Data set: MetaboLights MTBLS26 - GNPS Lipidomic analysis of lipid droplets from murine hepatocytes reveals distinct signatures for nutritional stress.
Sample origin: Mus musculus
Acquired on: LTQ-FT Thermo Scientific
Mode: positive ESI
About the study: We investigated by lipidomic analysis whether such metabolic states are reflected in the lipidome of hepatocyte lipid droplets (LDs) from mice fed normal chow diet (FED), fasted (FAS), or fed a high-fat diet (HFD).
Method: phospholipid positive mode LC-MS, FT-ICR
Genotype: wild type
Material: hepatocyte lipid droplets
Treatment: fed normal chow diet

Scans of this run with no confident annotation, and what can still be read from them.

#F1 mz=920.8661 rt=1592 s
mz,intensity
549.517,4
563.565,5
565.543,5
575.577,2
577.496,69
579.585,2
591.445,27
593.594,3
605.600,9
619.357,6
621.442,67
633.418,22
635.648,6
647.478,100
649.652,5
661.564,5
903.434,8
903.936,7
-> Tentative composition C58H114NO6+. Much of the strong signal is not assigned to this ion.

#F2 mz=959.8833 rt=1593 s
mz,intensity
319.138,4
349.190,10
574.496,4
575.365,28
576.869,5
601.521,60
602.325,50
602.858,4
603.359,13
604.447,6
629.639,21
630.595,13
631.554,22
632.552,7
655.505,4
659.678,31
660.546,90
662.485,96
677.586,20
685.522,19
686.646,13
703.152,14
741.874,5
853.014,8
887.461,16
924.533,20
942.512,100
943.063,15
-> Tentative composition C61H116NO6+. What was isolated is the M+1 isotope of that ion.

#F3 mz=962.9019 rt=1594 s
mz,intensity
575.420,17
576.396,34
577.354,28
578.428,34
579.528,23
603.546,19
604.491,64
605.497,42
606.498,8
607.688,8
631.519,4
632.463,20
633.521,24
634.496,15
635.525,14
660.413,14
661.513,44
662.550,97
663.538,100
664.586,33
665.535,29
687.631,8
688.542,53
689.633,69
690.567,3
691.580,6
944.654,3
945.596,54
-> Tentative composition C61H118NO6+. What was isolated is the M+2 isotope of that ion.

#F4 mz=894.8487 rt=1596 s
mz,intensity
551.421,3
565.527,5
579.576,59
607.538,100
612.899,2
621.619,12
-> Tentative composition C56H112NO6+. Much of the strong signal is not assigned to this ion.

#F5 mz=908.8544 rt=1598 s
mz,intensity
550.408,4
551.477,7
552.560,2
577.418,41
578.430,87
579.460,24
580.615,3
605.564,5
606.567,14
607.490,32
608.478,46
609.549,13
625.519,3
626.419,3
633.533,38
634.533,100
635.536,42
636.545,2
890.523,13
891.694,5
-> Tentative composition C57H112NO6+. What was isolated is the M+2 isotope of that ion.

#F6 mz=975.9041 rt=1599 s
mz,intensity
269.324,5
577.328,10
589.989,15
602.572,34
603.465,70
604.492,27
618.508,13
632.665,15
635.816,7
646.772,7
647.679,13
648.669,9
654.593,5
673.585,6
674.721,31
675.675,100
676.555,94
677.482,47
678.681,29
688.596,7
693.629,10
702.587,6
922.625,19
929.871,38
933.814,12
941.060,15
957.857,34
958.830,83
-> Tentative composition C61H119N2O6+. Another ion of the same compound would help confirm this. Much of the strong signal is not assigned to this ion.

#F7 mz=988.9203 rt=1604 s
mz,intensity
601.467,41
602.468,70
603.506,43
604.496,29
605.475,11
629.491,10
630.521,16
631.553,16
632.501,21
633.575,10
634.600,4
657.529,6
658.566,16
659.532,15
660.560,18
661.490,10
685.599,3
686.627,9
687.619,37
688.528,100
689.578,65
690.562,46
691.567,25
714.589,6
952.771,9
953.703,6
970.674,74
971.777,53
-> Tentative composition C63H122NO6+. Much of the strong signal is not assigned to this ion.

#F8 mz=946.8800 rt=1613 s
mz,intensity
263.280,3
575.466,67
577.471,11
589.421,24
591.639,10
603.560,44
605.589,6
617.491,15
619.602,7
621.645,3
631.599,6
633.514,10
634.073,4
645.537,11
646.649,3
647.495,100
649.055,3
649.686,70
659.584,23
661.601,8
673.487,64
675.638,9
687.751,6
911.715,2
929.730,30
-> Tentative composition C60H116NO6+. Much of the strong signal is not assigned to this ion.

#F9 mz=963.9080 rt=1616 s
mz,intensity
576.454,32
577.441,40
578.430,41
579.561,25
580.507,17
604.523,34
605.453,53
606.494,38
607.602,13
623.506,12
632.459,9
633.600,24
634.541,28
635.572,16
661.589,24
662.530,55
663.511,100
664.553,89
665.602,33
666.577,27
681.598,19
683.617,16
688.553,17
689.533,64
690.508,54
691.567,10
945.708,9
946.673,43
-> Tentative composition C61H120NO6+. What was isolated is the M+1 isotope of that ion.

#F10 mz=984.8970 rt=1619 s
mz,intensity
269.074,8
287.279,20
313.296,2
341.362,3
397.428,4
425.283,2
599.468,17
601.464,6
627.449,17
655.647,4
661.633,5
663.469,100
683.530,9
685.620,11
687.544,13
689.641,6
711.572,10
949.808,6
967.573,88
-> Tentative composition C63H118NO6+. Much of the strong signal is not assigned to this ion.

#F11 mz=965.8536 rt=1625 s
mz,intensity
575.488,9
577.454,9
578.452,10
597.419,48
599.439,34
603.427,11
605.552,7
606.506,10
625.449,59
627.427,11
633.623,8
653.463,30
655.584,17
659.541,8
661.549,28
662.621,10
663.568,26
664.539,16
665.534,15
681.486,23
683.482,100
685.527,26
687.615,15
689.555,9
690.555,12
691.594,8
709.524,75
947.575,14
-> Tentative composition C63H113O6+. A better scan would help confirm this. Much of the strong signal is not assigned to this ion.

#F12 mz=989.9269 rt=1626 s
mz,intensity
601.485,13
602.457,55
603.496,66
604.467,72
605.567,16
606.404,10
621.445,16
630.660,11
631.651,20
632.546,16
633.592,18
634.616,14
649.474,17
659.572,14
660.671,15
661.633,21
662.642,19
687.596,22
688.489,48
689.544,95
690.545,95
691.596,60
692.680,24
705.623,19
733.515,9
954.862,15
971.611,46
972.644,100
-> Tentative composition C63H122NO6+. What was isolated is the M+1 isotope of that ion.

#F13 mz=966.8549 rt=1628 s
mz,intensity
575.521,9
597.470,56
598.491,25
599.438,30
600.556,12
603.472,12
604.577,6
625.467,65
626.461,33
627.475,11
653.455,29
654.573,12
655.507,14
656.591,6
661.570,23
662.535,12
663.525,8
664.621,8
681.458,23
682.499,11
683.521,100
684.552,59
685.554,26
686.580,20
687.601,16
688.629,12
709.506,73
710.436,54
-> Tentative composition C63H113O6+. What was isolated is the M+1 isotope of that ion.

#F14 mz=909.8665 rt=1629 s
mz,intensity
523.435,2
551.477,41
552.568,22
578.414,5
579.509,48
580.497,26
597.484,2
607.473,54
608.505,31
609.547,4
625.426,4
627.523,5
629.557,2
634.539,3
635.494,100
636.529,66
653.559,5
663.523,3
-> Tentative composition C57H114NO6+. What was isolated is the M+1 isotope of that ion.

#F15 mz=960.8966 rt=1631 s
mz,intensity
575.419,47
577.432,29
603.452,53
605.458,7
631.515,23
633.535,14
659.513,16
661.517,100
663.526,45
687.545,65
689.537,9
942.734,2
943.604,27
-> Tentative composition C61H118NO6+. A better scan would help confirm this. Much of the strong signal is not assigned to this ion.

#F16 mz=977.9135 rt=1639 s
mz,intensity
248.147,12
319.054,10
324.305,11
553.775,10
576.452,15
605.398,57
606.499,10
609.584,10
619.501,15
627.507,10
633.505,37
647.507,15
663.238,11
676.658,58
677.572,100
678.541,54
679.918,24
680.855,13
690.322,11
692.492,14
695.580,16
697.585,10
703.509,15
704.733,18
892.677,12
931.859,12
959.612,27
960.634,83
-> Tentative composition C61H121N2O6+. Another ion of the same compound would help confirm this. Much of the strong signal is not assigned to this ion.

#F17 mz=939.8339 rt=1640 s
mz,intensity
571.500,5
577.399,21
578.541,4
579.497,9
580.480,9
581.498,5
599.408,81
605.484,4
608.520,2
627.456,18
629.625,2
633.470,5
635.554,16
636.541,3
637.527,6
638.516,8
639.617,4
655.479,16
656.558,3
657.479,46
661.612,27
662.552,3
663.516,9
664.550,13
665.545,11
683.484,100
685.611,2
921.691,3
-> Tentative composition C61H111O6+. Another ion of the same compound would help confirm this. Much of the strong signal is not assigned to this ion.

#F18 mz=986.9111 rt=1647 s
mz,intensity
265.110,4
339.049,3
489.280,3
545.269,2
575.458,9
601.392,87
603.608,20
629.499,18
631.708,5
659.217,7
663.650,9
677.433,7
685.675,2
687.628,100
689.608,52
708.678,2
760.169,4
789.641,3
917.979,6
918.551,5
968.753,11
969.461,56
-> Tentative composition C63H120NO6+.
Peaks:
689.608 C44H81O5+
687.628 C45H83O4+
631.708 C45H91+
603.608 C41H79O2+

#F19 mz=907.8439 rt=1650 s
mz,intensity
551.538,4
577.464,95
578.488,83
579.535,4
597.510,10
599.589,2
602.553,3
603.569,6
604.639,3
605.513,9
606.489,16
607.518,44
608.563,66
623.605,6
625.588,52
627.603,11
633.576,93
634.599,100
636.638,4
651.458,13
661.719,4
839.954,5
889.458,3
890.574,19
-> Tentative composition C57H112NO6+. What was isolated is the M+1 isotope of that ion.
